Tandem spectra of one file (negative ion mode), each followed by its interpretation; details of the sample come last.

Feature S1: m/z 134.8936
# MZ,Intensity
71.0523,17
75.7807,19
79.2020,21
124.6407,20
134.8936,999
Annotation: Likely inorganic or metal-containing ion. This scan alone may not settle the call. RT = 855 s Collision energy 30.

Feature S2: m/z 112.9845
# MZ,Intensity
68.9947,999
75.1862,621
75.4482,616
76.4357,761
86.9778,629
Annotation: Neutral losses: CO2 to 68.9947. Ion formula C2F3O2-; adduct and structure open. This scan alone may not settle the call. Some main peaks are unassigned, so the spectrum may be mixed. RT = 855 s Collision energy 30.

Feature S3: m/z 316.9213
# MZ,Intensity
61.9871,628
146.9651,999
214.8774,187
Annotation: Likely inorganic or metal-containing ion. RT = 858 s Collision energy 30.

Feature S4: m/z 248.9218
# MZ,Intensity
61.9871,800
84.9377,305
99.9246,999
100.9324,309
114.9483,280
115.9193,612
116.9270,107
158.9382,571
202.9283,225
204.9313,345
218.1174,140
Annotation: Likely inorganic or metal-containing ion. RT = 858 s Collision energy 30.

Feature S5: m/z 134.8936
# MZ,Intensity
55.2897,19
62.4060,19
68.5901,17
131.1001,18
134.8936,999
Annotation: Likely inorganic or metal-containing ion. This scan alone may not settle the call. RT = 858 s Collision energy 30.

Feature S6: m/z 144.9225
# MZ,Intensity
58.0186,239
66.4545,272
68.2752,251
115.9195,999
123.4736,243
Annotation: Likely inorganic or metal-containing ion. This scan alone may not settle the call. RT = 860 s Collision energy 30.

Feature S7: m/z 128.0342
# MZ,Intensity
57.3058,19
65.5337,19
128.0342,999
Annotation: Ion formula C5H6NO3-; adduct and structure open. This scan alone may not settle the call. RT = 860 s Collision energy 30.

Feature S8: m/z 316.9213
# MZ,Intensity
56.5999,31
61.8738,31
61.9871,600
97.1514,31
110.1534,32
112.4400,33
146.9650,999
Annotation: Reads as salt cluster ion (N4O12Na3-). This scan alone may not settle the call. RT = 862 s Collision energy 30.

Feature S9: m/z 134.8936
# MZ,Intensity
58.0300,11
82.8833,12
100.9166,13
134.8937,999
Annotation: Likely inorganic or metal-containing ion. This scan alone may not settle the call. RT = 862 s Collision energy 30.

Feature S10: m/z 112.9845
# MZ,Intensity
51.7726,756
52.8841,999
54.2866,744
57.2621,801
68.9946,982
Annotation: Neutral losses: CO2 to 68.9946. Ion formula C2F3O2-; adduct and structure open. This scan alone may not settle the call. Some main peaks are unassigned, so the spectrum may be mixed. RT = 862 s Collision energy 30.

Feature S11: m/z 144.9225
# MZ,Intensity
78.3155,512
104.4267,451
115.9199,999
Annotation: Likely inorganic or metal-containing ion. This scan alone may not settle the call. RT = 863 s Collision energy 30.

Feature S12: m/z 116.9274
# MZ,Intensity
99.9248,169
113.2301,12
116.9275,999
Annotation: Likely inorganic or metal-containing ion. This scan alone may not settle the call. RT = 864 s Collision energy 30.

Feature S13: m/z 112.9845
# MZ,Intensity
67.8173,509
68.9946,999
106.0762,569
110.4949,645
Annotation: Neutral losses: CO2 to 68.9946. Ion formula C2F3O2-; adduct and structure open. This scan alone may not settle the call. Some main peaks are unassigned, so the spectrum may be mixed. RT = 866 s Collision energy 30.

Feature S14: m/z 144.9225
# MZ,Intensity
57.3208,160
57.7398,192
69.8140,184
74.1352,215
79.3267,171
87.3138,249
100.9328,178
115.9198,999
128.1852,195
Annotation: Likely inorganic or metal-containing ion. RT = 867 s Collision energy 30.

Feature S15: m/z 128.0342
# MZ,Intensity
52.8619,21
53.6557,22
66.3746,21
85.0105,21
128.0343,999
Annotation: Ion formula C5H6NO3-; adduct and structure open. This scan alone may not settle the call. RT = 867 s Collision energy 30.

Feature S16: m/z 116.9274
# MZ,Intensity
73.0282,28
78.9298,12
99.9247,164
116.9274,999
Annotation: Likely inorganic or metal-containing ion. This scan alone may not settle the call. RT = 867 s Collision energy 30.

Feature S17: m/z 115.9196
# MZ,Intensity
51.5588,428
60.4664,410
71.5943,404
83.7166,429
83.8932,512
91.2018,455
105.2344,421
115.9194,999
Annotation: Likely inorganic or metal-containing ion. This scan alone may not settle the call. RT = 868 s Collision energy 30.

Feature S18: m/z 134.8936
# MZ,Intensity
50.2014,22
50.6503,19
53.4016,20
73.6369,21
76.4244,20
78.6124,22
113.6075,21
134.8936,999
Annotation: Likely inorganic or metal-containing ion. This scan alone may not settle the call. RT = 868 s Collision energy 30.

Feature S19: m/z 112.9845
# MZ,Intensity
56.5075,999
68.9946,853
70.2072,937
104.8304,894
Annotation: Neutral losses: CO2 to 68.9946. Ion formula C2F3O2-; adduct and structure open. This scan alone may not settle the call. Some main peaks are unassigned, so the spectrum may be mixed. RT = 869 s Collision energy 30.

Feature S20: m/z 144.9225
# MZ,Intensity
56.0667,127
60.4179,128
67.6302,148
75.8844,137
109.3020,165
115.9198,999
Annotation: Likely inorganic or metal-containing ion. RT = 870 s Collision energy 30.

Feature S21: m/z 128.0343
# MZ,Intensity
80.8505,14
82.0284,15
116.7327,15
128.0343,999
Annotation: Neutral losses: CH2O2 to 82.0284. Ion formula C5H6NO3-; adduct and structure open. This scan alone may not settle the call. RT = 870 s Collision energy 30.

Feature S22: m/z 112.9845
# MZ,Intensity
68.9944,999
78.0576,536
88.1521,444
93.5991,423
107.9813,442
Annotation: Neutral losses: CO2 to 68.9944. Ion formula C2F3O2-; adduct and structure open. This scan alone may not settle the call. Some main peaks are unassigned, so the spectrum may be mixed. RT = 872 s Collision energy 30.

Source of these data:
Organism: Arabidopsis thaliana
Mass spectrometer: Thermo Q Exactive HF hybrid Orbitrap
Material: plant tissue
Method: HILIC amide, negative mode
Study: Arabidopsis Nit1 knockout metabolomics
Repository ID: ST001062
